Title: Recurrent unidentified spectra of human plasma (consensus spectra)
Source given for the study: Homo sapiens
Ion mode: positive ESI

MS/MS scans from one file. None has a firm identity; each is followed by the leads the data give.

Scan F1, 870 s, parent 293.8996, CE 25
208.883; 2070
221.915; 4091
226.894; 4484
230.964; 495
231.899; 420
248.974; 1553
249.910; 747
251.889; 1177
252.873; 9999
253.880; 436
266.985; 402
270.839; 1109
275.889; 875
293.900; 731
Likely inorganic or metal-containing ion.

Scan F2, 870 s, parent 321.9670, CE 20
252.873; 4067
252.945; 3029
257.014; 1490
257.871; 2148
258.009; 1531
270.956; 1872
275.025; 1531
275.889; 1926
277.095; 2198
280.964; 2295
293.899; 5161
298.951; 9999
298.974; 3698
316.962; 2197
Likely inorganic or metal-containing ion.

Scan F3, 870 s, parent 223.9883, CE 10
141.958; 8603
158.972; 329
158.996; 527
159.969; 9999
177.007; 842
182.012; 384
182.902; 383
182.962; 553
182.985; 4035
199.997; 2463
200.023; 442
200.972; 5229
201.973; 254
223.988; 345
Likely inorganic or metal-containing ion.

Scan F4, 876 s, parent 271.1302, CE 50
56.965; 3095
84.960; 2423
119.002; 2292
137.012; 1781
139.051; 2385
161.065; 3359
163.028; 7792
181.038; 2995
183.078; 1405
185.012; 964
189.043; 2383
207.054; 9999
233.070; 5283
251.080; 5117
Probably not a sample metabolite as such: calcium adduct ion, CaC9H24N2O3Na+.

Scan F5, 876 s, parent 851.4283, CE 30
70.065; 3286 "C4H8N+"
72.080; 4985 "C4H10N+"
86.096; 5673 "C5H12N+"
155.081; 3520 "C7H11N2O2+"
219.134; 3073
226.155; 2690 "C11H20N3O2+"
254.150; 5502 "C12H20N3O3+"
283.140; 4787
311.135; 9999
339.239; 1301
367.234; 1968
382.172; 3823
472.276; 2778
851.428; 3586 "precursor"
Best ion formula, uncertain: C40H60N8NaO11+.

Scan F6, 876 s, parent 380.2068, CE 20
60.081; 370 "C3H10N+"
85.029; 130 "C4H5O2+"
144.102; 88
173.096; 61
191.107; 95
275.128; 2785 "C16H19O4+"
276.131; 295
380.207; 9999 "precursor"
Best ion formula, uncertain: C20H30NO6+.

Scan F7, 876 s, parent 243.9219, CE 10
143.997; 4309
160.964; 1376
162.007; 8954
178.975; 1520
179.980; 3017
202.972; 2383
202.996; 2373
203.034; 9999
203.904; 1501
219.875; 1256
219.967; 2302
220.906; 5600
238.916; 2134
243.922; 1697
Likely inorganic or metal-containing ion.

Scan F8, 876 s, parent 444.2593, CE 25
123.117; 2076 "C9H15+"
204.123; 672 "C9H18NO4+"
244.154; 9999 "C12H22NO4+"
245.158; 727
270.170; 412 "C14H24NO4+"
428.134; 385
444.259; 2737 "precursor"
Ion C22H38NO8+, likely [M+H]+ of C22H37NO8; structure open. Likely class: Fatty Acyls.
